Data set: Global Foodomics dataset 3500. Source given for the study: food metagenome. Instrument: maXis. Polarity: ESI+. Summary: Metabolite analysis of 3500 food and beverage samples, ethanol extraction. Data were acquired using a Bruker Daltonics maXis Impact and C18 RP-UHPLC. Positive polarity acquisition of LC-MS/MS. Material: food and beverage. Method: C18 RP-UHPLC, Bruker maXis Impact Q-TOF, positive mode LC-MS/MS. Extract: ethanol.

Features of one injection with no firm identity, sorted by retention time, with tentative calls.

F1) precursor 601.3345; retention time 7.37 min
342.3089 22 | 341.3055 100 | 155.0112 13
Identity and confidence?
Likely the lipid LPI 18:0 (C27H53O12P, [M+H]+). Confidence 0.78.
Assigned peaks: 155.0112: C3H8O5P+; 341.3055: C21H41O3+

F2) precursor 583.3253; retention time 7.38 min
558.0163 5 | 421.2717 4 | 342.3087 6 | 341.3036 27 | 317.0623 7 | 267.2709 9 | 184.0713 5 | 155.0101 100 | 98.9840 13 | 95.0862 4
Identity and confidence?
Likely the lipid LPI 18:0 (C27H53O12P, [M+H-H2O]+). Confidence 0.77.
Assigned peaks: 95.0862: C7H11+; 98.9840: H4O4P+; 155.0101: C3H8O5P+; 317.0623: C9H18O10P+; 341.3036: C21H41O3+; 421.2717: C21H42O6P+

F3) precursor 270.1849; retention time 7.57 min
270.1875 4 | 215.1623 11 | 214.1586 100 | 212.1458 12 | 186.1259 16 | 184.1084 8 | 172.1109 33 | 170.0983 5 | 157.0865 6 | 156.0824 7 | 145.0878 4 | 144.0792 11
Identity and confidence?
Best ion formula, uncertain: C18H24NO+. A better scan would help confirm this. Confidence 0.81.
Assigned peaks: 214.1586: C15H20N+ (C3H4O lost); 270.1875: C18H24NO+ precursor

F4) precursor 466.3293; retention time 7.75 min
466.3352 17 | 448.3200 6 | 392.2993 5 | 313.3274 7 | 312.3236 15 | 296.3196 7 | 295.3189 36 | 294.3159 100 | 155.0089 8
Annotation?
A weak lead: LPE O-18:1, C23H48NO6P, [M+H]+. Another ion of the same compound would help confirm this. Confidence 0.67.
Assigned peaks: 294.3159: C20H40N+

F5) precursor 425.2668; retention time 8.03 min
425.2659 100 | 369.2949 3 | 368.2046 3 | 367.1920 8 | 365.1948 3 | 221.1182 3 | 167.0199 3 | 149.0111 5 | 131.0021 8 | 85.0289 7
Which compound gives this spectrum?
Best ion formula, uncertain: C20H42O7P+. A better scan would help confirm this.

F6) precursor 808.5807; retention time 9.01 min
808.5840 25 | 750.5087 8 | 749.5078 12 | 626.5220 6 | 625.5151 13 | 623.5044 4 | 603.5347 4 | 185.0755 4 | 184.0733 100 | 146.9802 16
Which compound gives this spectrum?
Best ion formula, uncertain: C44H84NNaO8P+. Another ion of the same compound would help confirm this. Confidence 0.73.
Assigned peaks: 603.5347: C39H71O4+; 623.5044: C41H67O4+; 749.5078: C41H75NaO8P+ (C3H9N lost); 808.5840: C44H84NNaO8P+ precursor

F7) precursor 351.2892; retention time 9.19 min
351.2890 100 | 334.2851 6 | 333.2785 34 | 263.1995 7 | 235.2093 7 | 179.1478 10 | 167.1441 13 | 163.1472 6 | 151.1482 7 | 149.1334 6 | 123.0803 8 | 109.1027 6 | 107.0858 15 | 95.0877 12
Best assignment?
[M+H]+ of C22H38O3; a weak lead is 3,4-Dimethyl-5-pentyl-2-furanundecanoic acid, CCCCCc1oc(CCCCCCCCCCC(=O)O)c(C)c1C or something close to it. Confidence 0.52.
Assigned peaks: 107.0858: C8H11+; 123.0803: C8H11O+; 151.1482: C11H19+; 163.1472: C12H19+; 263.1995: C17H27O2+ (C5H12O lost); 333.2785: C22H37O2+ (H2O lost); 351.2890: C22H39O3+ precursor
Ranked candidates for C22H38O3 [M+H]+: 3,4-Dimethyl-5-pentyl-2-furanundecanoic acid, CCCCCc1oc(CCCCCCCCCCC(=O)O)c(C)c1C (0.41); 11-(5-hexyl-4-methylfuran-2-yl)undecanoic acid, CCCCCCc1oc(CCCCCCCCCCC(=O)O)cc1C (0.04); other (0.55)

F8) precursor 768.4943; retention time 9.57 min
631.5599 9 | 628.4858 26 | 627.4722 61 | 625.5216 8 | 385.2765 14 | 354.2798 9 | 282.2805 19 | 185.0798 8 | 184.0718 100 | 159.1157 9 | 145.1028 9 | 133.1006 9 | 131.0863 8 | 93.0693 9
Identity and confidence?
Best ion formula, uncertain: C45H71NO7P+.
